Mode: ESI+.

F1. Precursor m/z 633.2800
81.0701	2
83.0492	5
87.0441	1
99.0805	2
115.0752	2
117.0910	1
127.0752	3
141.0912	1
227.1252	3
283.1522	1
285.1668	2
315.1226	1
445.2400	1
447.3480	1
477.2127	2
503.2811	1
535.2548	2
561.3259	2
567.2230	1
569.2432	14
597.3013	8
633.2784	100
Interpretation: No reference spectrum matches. Formula: undetermined. Small ions: 141.0912 C8H13O2+, 127.0752 C7H11O2+, 117.0910 C6H13O2+, 115.0752 C6H11O2+, 99.0805 C6H11O+, 87.0441 C4H7O2+, 83.0492 C5H7O+, 81.0701 C6H9+. Retention time: 492 s.

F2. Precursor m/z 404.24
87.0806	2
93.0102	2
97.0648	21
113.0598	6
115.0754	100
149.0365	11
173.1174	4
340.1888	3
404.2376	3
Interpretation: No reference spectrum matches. Formula: undetermined. Small ions: 115.0754 C6H11O2+, 113.0598 C6H9O2+, 97.0648 C6H9O+. Retention time: 493 s.

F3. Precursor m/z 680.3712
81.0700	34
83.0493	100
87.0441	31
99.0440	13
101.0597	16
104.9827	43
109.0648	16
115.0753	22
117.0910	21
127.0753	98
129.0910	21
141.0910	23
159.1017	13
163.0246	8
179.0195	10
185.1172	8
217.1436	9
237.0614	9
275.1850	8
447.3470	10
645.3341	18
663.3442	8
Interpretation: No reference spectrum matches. Formula: undetermined. Small ions: 159.1017 C8H15O3+, 141.0910 C8H13O2+, 129.0910 C7H13O2+, 127.0753 C7H11O2+, 117.0910 C6H13O2+, 115.0753 C6H11O2+, 109.0648 C7H9O+, 101.0597 C5H9O2+, 99.0440 C5H7O2+, 87.0441 C4H7O2+, 83.0493 C5H7O+, 81.0700 C6H9+. Retention time: 496 s.

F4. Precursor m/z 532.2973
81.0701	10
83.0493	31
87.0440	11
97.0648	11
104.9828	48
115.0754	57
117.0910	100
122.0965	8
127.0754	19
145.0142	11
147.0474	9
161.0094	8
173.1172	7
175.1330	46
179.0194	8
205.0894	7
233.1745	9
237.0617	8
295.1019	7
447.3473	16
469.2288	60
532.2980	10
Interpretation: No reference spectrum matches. Formula: undetermined. Small ions: 173.1172 C9H17O3+, 127.0754 C7H11O2+, 122.0965 C8H12N+, 117.0910 C6H13O2+, 115.0754 C6H11O2+, 97.0648 C6H9O+, 87.0440 C4H7O2+, 83.0493 C5H7O+, 81.0701 C6H9+. Retention time: 497 s.

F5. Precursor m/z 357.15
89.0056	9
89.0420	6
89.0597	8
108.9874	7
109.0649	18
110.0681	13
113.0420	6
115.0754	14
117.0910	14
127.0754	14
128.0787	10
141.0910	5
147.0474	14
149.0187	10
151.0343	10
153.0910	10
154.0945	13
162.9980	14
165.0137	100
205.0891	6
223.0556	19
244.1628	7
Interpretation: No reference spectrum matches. Formula: undetermined. Small ions: 127.0754 C7H11O2+, 117.0910 C6H13O2+, 115.0754 C6H11O2+, 109.0649 C7H9O+, 89.0597 C4H9O2+. Retention time: 497 s.

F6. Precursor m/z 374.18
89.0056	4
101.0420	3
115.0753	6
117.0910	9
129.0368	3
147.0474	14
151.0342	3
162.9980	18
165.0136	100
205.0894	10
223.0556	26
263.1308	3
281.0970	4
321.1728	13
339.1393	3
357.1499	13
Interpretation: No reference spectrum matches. Formula: undetermined. Small ions: 117.0910 C6H13O2+, 115.0753 C6H11O2+. Retention time: 499 s.

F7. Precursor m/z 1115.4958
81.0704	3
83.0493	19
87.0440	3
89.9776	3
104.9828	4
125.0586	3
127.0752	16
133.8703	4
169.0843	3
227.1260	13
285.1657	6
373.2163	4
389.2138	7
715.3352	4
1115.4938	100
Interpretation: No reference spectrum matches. Formula: undetermined. Small ions: 127.0752 C7H11O2+, 87.0440 C4H7O2+, 83.0493 C5H7O+, 81.0704 C6H9+. Retention time: 510 s.

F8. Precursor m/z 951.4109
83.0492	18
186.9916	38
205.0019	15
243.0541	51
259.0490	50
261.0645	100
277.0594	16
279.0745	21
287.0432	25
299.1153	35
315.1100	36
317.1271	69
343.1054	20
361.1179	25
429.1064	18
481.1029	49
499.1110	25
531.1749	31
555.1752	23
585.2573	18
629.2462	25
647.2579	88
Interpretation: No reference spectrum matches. Formula: undetermined. Small ions: 83.0492 C5H7O+. Retention time: 519 s.

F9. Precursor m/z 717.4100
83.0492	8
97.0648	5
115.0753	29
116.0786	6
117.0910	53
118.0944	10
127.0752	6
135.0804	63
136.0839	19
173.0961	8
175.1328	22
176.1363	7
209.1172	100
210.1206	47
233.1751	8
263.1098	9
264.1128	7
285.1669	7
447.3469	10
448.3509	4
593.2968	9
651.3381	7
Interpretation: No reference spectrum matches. Formula: undetermined. Small ions: 135.0804 C9H11O+, 127.0752 C7H11O2+, 117.0910 C6H13O2+, 115.0753 C6H11O2+, 83.0492 C5H7O+. Retention time: 527 s.

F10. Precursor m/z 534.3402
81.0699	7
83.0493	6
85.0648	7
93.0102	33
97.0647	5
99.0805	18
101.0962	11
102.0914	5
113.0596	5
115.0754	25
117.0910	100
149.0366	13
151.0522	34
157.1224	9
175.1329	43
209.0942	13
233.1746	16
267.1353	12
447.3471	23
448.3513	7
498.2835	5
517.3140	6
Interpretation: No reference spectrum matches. Formula: undetermined. Small ions: 157.1224 C9H17O2+, 117.0910 C6H13O2+, 115.0754 C6H11O2+, 113.0596 C6H9O2+, 101.0962 C6H13O+, 99.0805 C6H11O+, 97.0647 C6H9O+, 85.0648 C5H9O+, 83.0493 C5H7O+, 81.0699 C6H9+. Retention time: 528 s.

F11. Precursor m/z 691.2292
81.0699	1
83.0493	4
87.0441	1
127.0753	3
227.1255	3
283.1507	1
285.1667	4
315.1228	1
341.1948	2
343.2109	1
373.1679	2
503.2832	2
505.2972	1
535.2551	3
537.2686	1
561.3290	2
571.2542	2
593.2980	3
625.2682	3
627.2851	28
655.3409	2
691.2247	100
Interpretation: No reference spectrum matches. Formula: undetermined. Small ions: 127.0753 C7H11O2+, 83.0493 C5H7O+. Retention time: 534 s.

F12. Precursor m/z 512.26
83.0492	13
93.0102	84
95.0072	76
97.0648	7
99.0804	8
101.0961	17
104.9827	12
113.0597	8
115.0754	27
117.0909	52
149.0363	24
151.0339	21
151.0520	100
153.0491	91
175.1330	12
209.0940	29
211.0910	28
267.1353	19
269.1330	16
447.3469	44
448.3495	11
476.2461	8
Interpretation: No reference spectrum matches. Formula: undetermined. Small ions: 117.0909 C6H13O2+, 115.0754 C6H11O2+, 113.0597 C6H9O2+, 101.0961 C6H13O+, 99.0804 C6H11O+, 97.0648 C6H9O+, 83.0492 C5H7O+. Retention time: 537 s.

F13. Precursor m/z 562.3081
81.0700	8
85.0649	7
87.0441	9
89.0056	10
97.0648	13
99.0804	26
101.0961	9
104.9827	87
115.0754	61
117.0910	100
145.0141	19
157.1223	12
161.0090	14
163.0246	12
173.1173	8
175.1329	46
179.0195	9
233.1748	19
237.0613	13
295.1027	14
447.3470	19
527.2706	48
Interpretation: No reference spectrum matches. Formula: undetermined. Small ions: 173.1173 C9H17O3+, 157.1223 C9H17O2+, 117.0910 C6H13O2+, 115.0754 C6H11O2+, 101.0961 C6H13O+, 99.0804 C6H11O+, 97.0648 C6H9O+, 87.0441 C4H7O2+, 85.0649 C5H9O+, 81.0700 C6H9+. Retention time: 538 s.

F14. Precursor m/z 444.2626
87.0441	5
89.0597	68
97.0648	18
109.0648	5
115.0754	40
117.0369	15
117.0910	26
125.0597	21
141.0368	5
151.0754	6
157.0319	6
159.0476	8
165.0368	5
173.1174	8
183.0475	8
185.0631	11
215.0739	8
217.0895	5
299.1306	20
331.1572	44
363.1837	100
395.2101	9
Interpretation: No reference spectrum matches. Formula: undetermined. Small ions: 173.1174 C9H17O3+, 125.0597 C7H9O2+, 117.0910 C6H13O2+, 115.0754 C6H11O2+, 109.0648 C7H9O+, 97.0648 C6H9O+, 89.0597 C4H9O2+, 87.0441 C4H7O2+. Commonly read as 89.0597 (polyethylene glycol unit), though other structures fit. Retention time: 538 s.

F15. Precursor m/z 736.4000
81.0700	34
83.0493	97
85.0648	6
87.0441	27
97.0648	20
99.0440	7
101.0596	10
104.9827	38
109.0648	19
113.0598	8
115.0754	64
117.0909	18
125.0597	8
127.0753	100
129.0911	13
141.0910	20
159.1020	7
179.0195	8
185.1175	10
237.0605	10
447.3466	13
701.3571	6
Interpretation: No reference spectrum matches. Formula: undetermined. Small ions: 159.1020 C8H15O3+, 141.0910 C8H13O2+, 129.0911 C7H13O2+, 127.0753 C7H11O2+, 125.0597 C7H9O2+, 117.0909 C6H13O2+, 115.0754 C6H11O2+, 113.0598 C6H9O2+, 109.0648 C7H9O+, 101.0596 C5H9O2+, 99.0440 C5H7O2+, 97.0648 C6H9O+, 87.0441 C4H7O2+, 85.0648 C5H9O+, 83.0493 C5H7O+, 81.0700 C6H9+. Retention time: 539 s.

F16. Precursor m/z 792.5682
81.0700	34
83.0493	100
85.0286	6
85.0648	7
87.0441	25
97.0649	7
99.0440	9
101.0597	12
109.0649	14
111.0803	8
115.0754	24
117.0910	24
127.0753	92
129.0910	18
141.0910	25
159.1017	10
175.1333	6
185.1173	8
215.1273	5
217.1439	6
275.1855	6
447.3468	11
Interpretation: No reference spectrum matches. Formula: undetermined. Small ions: 159.1017 C8H15O3+, 141.0910 C8H13O2+, 129.0910 C7H13O2+, 127.0753 C7H11O2+, 117.0910 C6H13O2+, 115.0754 C6H11O2+, 111.0803 C7H11O+, 109.0649 C7H9O+, 101.0597 C5H9O2+, 99.0440 C5H7O2+, 97.0649 C6H9O+, 87.0441 C4H7O2+, 85.0648 C5H9O+, 85.0286 C4H5O2+, 83.0493 C5H7O+, 81.0700 C6H9+. Retention time: 540 s.

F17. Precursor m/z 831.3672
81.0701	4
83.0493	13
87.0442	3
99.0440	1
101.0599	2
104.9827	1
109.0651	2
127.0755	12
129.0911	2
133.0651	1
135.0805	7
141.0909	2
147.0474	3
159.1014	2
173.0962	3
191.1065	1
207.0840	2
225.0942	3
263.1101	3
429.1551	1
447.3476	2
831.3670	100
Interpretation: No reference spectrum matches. Formula: undetermined. Small ions: 159.1014 C8H15O3+, 141.0909 C8H13O2+, 135.0805 C9H11O+, 129.0911 C7H13O2+, 127.0755 C7H11O2+, 109.0651 C7H9O+, 101.0599 C5H9O2+, 99.0440 C5H7O2+, 87.0442 C4H7O2+, 83.0493 C5H7O+, 81.0701 C6H9+. Retention time: 543 s.

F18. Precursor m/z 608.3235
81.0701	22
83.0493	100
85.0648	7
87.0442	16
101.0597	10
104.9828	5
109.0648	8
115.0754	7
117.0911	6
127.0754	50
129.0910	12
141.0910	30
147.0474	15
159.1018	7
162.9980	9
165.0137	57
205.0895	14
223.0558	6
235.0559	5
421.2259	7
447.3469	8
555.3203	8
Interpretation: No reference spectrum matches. Formula: undetermined. Small ions: 159.1018 C8H15O3+, 141.0910 C8H13O2+, 129.0910 C7H13O2+, 127.0754 C7H11O2+, 117.0911 C6H13O2+, 115.0754 C6H11O2+, 109.0648 C7H9O+, 101.0597 C5H9O2+, 87.0442 C4H7O2+, 85.0648 C5H9O+, 83.0493 C5H7O+, 81.0701 C6H9+. Retention time: 543 s.

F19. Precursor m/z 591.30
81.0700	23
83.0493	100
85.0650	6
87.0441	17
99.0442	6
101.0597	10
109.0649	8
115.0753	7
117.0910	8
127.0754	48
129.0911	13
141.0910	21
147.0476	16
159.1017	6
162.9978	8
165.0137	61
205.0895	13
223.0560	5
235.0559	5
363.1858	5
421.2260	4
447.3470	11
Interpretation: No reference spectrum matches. Formula: undetermined. Small ions: 159.1017 C8H15O3+, 141.0910 C8H13O2+, 129.0911 C7H13O2+, 127.0754 C7H11O2+, 117.0910 C6H13O2+, 115.0753 C6H11O2+, 109.0649 C7H9O+, 101.0597 C5H9O2+, 99.0442 C5H7O2+, 87.0441 C4H7O2+, 85.0650 C5H9O+, 83.0493 C5H7O+, 81.0700 C6H9+. Retention time: 544 s.

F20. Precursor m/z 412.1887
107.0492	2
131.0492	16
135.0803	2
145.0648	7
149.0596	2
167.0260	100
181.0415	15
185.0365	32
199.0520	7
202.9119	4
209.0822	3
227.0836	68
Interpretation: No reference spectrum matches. Formula: undetermined. Retention time: 546 s.

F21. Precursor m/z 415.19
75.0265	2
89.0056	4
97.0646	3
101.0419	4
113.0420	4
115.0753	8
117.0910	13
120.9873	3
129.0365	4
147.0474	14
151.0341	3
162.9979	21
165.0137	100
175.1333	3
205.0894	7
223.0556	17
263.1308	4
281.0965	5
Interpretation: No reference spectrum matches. Formula: undetermined. Small ions: 117.0910 C6H13O2+, 115.0753 C6H11O2+. Retention time: 551 s.

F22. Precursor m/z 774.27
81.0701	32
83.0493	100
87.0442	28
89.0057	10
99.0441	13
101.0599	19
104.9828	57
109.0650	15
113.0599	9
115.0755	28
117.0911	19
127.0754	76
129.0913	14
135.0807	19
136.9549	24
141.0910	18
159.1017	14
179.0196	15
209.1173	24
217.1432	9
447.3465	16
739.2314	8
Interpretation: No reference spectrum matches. Formula: undetermined. Small ions: 159.1017 C8H15O3+, 141.0910 C8H13O2+, 135.0807 C9H11O+, 129.0913 C7H13O2+, 127.0754 C7H11O2+, 117.0911 C6H13O2+, 115.0755 C6H11O2+, 113.0599 C6H9O2+, 109.0650 C7H9O+, 101.0599 C5H9O2+, 99.0441 C5H7O2+, 87.0442 C4H7O2+, 83.0493 C5H7O+, 81.0701 C6H9+. Retention time: 557 s.

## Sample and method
Source given for the study: environmental samples
Mass spectrometer: Q Exactive
Preparation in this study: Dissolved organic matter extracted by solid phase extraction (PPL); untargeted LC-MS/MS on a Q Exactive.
This injection: setting: coral reef incubation experiment; material: coral reef dissolved organic matter (PPL extract); extract: solid phase extraction PPL
Study: Coral reef DOM - REACTOME Hawaii 2017
Tags: Coral, Incubation, Marine DOM
